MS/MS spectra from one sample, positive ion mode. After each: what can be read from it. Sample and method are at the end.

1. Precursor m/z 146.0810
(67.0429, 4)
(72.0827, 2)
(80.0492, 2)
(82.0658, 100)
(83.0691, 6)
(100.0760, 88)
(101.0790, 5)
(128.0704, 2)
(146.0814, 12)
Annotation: Tentatively CN1CC(O)CC1C(=O)O (C6H11NO3, [M+H]+). Estimated probability 0.62. Observed at 0.3 min.
Candidates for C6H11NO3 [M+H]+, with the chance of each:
- CN1CC(O)CC1C(=O)O: 62%
- O=C(O)C1CCC(O)CN1: 7%
- (4-hydroxy-1-methylpyrrolidin-2-yl) formate, CN1CC(O)CC1OC=O: 4%
- not listed: 27%
Peak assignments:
- 82.0658 = C5H8N+ (loss of CH2O2 + H2O)
- 100.0760 = C5H10NO+ (loss of CH2O2)
- 146.0814 = precursor

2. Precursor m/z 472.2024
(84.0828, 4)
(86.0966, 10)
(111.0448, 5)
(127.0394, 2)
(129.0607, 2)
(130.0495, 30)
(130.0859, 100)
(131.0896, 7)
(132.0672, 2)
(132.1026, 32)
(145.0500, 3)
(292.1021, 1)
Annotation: Ion formula probably C18H34NO13+. Estimated probability 0.87. Observed at 0.4 min.
Peak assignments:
- 86.0966 = C5H12N+
- 111.0448 = C6H7O2+
- 130.0495 = C5H8NO3+
- 130.0859 = C6H12NO2+
- 132.1026 = C6H14NO2+

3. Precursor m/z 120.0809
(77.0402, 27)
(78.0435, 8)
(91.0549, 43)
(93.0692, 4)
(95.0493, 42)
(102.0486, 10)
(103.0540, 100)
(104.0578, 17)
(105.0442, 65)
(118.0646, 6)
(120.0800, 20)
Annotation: The ion is C8H10N+. Possibly formed in the source. Observed at 0.5 min.

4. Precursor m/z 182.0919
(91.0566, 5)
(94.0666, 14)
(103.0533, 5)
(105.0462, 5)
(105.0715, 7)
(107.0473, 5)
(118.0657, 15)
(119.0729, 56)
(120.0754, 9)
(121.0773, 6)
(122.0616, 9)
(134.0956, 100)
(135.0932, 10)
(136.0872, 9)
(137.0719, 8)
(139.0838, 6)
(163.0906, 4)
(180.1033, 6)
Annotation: By mass alone: 136.0872 C7H10N3+. No confident formula. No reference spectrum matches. Observed at 0.5 min.

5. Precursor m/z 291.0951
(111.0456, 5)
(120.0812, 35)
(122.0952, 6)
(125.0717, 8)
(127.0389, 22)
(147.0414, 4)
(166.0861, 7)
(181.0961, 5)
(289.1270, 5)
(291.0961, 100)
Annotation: Ion formula probably C12H16N2NaO5+. This ion alone may not settle the call. Estimated probability 0.69. Observed at 0.6 min.
Peak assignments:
- 120.0812 = C8H10N+
- 122.0952 = C6H13NNa+
- 125.0717 = C6H9N2O+
- 127.0389 = C6H7O3+
- 147.0414 = C7H8NaO2+
- 166.0861 = C9H12NO2+
- 291.0961 = precursor

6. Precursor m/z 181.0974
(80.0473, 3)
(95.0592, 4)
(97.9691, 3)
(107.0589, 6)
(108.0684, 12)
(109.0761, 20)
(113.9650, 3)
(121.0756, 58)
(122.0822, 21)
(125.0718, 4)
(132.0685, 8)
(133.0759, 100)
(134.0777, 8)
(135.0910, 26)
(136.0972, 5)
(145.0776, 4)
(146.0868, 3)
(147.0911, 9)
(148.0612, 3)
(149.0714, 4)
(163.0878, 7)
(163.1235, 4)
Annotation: Ion formula probably C9H13N2O2+. This spectrum alone may not be enough to confirm it. Estimated probability 0.75. Observed at 1.0 min.
Peak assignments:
- 108.0684 = C6H8N2+•
- 109.0761 = C6H9N2+ (loss of C3H4O2)
- 121.0756 = C7H9N2+ (loss of C2H4O2)
- 133.0759 = C8H9N2+ (loss of CH4O2)
- 135.0910 = C8H11N2+ (loss of CH2O2)
- 163.0878 = C9H11N2O+ (loss of H2O)

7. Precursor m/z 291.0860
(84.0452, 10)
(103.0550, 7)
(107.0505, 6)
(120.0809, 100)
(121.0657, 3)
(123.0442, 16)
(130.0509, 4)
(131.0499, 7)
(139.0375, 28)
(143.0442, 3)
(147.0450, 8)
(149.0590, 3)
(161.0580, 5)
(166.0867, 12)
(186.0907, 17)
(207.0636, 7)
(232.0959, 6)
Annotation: By mass alone: 123.0442 C7H7O2+, 120.0809 C8H10N+, 103.0550 C8H7+, 84.0452 C4H6NO+. Commonly read as 120.0809 (phenylalanine immonium), though other structures fit. No confident formula. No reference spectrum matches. Observed at 1.6 min.

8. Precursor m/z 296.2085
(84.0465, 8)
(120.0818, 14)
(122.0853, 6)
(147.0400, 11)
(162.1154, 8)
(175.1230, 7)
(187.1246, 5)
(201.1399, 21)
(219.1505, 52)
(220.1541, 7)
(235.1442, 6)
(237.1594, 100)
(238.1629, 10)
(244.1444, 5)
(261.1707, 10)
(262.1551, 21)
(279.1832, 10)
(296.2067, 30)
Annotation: Ion formula probably C14H26N5O2+. Estimated probability 0.51. Observed at 1.7 min.
Peak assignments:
- 120.0818 = C8H10N+
- 175.1230 = C11H15N2+
- 201.1399 = C13H17N2+ (loss of CH9N3O2)
- 219.1505 = C13H19N2O+ (loss of CH7N3O)
- 235.1442 = C13H19N2O2+ (loss of CH7N3)
- 237.1594 = C13H21N2O2+ (loss of CH5N3)
- 261.1707 = C14H21N4O+ (loss of H2O + NH3)
- 279.1832 = C14H23N4O2+ (loss of NH3)
- 296.2067 = precursor

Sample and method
Source given for the study: food metagenome
Instrument: maXis
Preparation in this study: Standard ethanol extraction; C18 reversed-phase UHPLC; Bruker maXis Impact QTOF, positive polarity LC-MS/MS.
Sample metadata: extract: ethanol; method: C18 RP-UHPLC, positive mode, maXis Impact
Study: GFOP - Food - Plate11 grain nut
MassIVE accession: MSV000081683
